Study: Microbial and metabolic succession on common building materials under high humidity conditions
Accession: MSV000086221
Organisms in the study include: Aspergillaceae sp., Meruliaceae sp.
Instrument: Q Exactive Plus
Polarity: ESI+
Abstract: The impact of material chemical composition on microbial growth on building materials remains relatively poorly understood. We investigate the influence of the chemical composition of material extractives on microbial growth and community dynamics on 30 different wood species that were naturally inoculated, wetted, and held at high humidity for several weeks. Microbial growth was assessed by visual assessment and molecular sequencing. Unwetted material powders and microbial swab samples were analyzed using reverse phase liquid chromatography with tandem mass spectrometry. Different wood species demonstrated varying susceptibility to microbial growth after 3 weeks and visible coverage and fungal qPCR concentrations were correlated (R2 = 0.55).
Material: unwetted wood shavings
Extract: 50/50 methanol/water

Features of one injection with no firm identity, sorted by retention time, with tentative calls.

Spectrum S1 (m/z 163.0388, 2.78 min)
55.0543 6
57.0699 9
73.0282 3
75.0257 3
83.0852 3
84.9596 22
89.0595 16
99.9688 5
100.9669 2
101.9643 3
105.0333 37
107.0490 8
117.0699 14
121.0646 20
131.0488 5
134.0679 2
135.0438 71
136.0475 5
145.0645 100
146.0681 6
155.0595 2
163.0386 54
The ion is C9H7O3+.

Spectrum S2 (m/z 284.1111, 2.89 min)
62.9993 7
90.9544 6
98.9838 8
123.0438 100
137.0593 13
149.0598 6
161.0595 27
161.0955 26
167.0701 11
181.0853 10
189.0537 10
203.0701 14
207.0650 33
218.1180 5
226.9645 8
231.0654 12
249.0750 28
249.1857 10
Mass differences fit H2O + NH3 to 249.0750. Fragments with one fitting formula: 123.0438 C7H7O2+.

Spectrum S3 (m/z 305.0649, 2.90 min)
69.0699 76
111.1165 100
123.0439 79 C7H7O2+
133.0283 30 C8H5O2+
135.0439 76 C8H7O2+
137.0232 44 C7H5O3+
139.0386 74 C7H7O3+
151.0391 31 C8H7O3+
155.0339 32 C7H7O4+
163.0384 70 C9H7O3+
179.0347 16
185.0594 17 C12H9O2+
197.0598 54 C13H9O2+
213.0538 62 C13H9O3+ loss of C2H4O4
215.0712 14
223.0397 58
225.0548 40 C14H9O3+ loss of CH4O4
231.0665 30
241.0498 42 C14H9O4+ loss of CH2O2 + H2O
259.0601 12 C14H11O5+ loss of CH2O2
261.0754 16 C14H13O5+ loss of CO2
286.2195 59
Likely formula C15H12O7 ([M+H]+, ion C15H13O7+). Confidence 0.82.

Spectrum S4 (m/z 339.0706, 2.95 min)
54.0442 4
69.0700 5 C5H9+
123.0437 42 C7H7O2+
137.0232 100 C7H5O3+
153.0187 5 C7H5O4+
163.0382 7 C9H7O3+
185.0590 8 C12H9O2+
197.0600 21 C13H9O2+
201.0543 13 C12H9O3+
213.0553 46
215.0697 6 C13H11O3+
223.0387 26
225.0542 34 C14H9O3+
229.0498 20 C13H9O4+
231.0640 7 C13H11O4+
241.0493 12 C14H9O4+ loss of CH6O5
247.0568 8
259.0606 7 C14H11O5+ loss of CH4O4
271.0583 6
287.0548 8
Ion formula probably C15H15O9+. Confidence 0.84.

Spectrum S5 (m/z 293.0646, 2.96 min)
115.0387 22 C5H7O3+
115.9115 5
123.0438 82 C7H7O2+
124.0477 8
129.0178 7 C5H5O4+
130.8518 5
137.0229 5 C7H5O3+
139.0390 5 C7H7O3+
148.1633 5
157.0492 100 C7H9O4+
161.0589 7 C10H9O2+
163.0388 6 C9H7O3+
169.0652 7 C12H9O+
192.9781 5
212.8990 6
226.0197 6
228.9626 7
229.0497 6 C13H9O4+ loss of CH2O2 + H2O
Likely formula C14H12O7 ([M+H]+, ion C14H13O7+). Confidence 0.87.

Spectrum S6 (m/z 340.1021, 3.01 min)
76.0178 3
80.0328 2
123.0074 15
123.0439 100 C7H7O2+
137.0235 25 C7H5O3+
153.0181 4 C7H5O4+
165.0183 4
189.0540 4
193.0487 4
197.0598 6 C13H9O2+
203.0706 4 C12H11O3+
213.0546 17 C13H9O3+
215.0694 4
217.0506 4
223.0392 22
225.0548 23 C14H9O3+
231.0657 6 C13H11O4+
241.0501 16 C14H9O4+ loss of CH9NO4
259.0605 7 C14H11O5+ loss of CH7NO3
270.7923 3
287.0542 6 C15H11O6+ loss of 2 H2O + NH3
323.9588 3
Likely formula C15H14O8 ([M+NH4]+, ion C15H18NO8+). Confidence 0.78.

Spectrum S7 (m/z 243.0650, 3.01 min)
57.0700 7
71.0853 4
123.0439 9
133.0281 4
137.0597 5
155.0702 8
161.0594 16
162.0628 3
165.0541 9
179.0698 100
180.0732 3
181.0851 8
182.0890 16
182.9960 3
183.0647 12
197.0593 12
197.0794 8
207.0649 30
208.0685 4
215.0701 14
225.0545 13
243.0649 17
Likely formula C14H10O4 ([M+H]+, ion C14H11O4+).

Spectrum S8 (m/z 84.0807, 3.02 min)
51.0564 6
55.0543 9 C4H7+ loss of CH3N
56.0496 14 C3H6N+ loss of C2H4
67.0542 11 C5H7+ loss of NH3
84.0805 100 C5H10N+ precursor
Likely formula C5H9N ([M+H]+, ion C5H10N+). Confidence 0.82.
Structure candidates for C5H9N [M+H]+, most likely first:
- 2-ethylidenecyclopropan-1-amine, CC=C1CC1N 0.15
- 1,2,3,6-Tetrahydropyridine, C1=CCNCC1 0.12
- 5-methyl-1-azaspiro[2.2]pentane, CC1CC12CN2 0.12
- other 0.61

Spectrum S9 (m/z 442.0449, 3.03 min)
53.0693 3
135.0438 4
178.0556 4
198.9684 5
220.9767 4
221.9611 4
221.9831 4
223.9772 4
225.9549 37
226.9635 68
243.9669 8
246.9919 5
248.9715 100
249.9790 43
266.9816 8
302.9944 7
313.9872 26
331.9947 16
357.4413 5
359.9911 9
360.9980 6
Reads as inorganic or metal-containing ion. Confidence 0.80.

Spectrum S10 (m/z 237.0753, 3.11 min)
55.0544 4 C4H7+
57.0701 4 C4H9+
73.0815 3
76.0392 3
89.0597 20 C4H9O2+
136.1776 3
154.9681 4
160.9740 5
173.0479 6
191.0217 8
207.0288 4 C10H7O5+ loss of C2H6
222.0518 28 C11H10O5+•
237.0757 100 C12H13O5+ precursor
Likely formula C12H12O5 ([M+H]+, ion C12H13O5+). Confidence 0.85.

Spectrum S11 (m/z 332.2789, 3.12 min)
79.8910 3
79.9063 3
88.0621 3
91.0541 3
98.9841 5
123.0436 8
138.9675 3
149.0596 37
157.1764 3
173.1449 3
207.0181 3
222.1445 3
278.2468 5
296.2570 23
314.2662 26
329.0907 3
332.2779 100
Mass differences fit 2 H2O to 296.2570, 3 H2O to 278.2468. Fragments with one fitting formula: 123.0436 C7H7O2+, 91.0541 C7H7+.

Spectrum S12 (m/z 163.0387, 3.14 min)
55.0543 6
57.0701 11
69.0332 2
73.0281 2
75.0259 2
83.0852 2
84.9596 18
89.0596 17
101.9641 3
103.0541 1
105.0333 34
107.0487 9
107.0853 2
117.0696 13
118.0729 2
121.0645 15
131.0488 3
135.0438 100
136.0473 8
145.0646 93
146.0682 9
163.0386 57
The ion is C9H7O3+.

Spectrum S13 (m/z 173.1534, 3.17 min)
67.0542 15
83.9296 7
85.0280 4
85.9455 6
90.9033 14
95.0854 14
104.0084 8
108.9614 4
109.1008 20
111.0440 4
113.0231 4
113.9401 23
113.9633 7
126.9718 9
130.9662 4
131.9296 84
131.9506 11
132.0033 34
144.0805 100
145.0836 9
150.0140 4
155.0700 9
Likely formula C10H20O2 ([M+H]+, ion C10H21O2+). Much of the strong signal is not assigned to this ion.

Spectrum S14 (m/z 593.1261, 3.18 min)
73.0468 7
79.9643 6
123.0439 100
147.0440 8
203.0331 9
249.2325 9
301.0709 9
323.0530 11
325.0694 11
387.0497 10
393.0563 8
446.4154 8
Candidate ion formulas, none certain: C28H26NaO13+, score 0.58. Top candidate: [M+Na]+ of C28H26O13. Assuming C28H26NaO13+: fragment formulas: 393.0563 C19H14NaO8+, 325.0694 C18H13O6+, 323.0530 C16H12NaO6+, 301.0709 C16H13O6+, 203.0331 C11H7O4+, 147.0440 C9H7O2+, 123.0439 C7H7O2+.

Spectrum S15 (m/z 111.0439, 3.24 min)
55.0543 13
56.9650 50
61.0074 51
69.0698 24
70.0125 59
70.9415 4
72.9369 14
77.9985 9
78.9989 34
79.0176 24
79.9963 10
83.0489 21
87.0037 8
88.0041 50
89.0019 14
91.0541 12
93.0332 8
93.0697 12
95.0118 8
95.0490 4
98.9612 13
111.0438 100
The ion is C6H7O2+. May be an in-source fragment. Much of the strong signal is not assigned to this ion.

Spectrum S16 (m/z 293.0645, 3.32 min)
115.0389 20 C5H7O3+
118.0615 5
123.0437 43 C7H7O2+
129.0178 23 C5H5O4+
137.0231 5 C7H5O3+
139.0386 26 C7H7O3+
140.0424 10
153.0526 5
157.0490 100 C7H9O4+
209.0509 5
218.8368 5
228.9641 12
229.0489 8 C13H9O4+ loss of CH2O2 + H2O
248.7515 5
255.8797 6
Likely formula C14H12O7 ([M+H]+, ion C14H13O7+). Confidence 0.86.

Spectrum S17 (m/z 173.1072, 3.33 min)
67.0542 8 C5H7+
83.9296 5
85.9451 5
90.9030 9
95.0852 6 C7H11+ loss of C4H2N2
104.0083 5
108.9613 4
109.1011 10
111.0438 4
113.9402 10
113.9634 3
122.0188 4
126.9717 4
130.9662 5
131.9295 50
131.9507 5
132.0033 17
144.0805 100 C10H10N+ loss of CH3N
145.0840 7
155.0701 5
155.1064 4
173.1076 4 C11H13N2+ precursor
Ion formula probably C11H13N2+. Likely class: Indoles and derivatives. Confidence 0.87.

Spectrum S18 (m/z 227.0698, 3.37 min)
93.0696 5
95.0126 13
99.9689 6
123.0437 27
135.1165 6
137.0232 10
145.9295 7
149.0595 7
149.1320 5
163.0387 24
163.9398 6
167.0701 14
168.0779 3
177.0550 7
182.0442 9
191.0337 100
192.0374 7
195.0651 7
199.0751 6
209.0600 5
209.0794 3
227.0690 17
The ion is C14H11O3+. Much of the strong signal is not assigned to this ion.

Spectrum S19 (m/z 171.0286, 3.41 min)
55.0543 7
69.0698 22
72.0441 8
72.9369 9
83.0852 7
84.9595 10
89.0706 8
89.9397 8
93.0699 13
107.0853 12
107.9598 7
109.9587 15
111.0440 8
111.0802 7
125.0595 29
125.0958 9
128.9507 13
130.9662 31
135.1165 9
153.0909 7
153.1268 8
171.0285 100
Likely formula C7H6O5 ([M+H]+, ion C7H7O5+).

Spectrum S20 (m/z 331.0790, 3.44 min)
54.0025 6
75.0262 7
77.0228 8 C2H5O3+
90.9004 7
91.0541 100 C7H7+
92.0576 14
98.9840 79
123.0439 38 C7H7O2+
149.0232 56 C8H5O3+
149.0595 35 C9H9O2+
151.0390 40 C8H7O3+
179.0344 8 C9H7O4+
223.8883 7
304.1865 8
310.3459 8
312.2537 8
Ion formula probably C17H15O7+. A better scan would help confirm this. Confidence 0.55.

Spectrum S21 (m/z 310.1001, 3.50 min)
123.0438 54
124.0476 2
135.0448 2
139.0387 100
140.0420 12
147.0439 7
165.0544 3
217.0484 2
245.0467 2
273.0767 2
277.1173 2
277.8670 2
Fragments with one fitting formula: 139.0387 C7H7O3+, 123.0438 C7H7O2+.

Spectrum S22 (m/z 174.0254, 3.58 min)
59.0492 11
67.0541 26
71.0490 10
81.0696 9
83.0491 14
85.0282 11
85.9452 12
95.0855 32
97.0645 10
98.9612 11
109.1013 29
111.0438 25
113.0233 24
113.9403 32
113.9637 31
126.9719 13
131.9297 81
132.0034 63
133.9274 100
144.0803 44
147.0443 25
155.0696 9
No annotation.
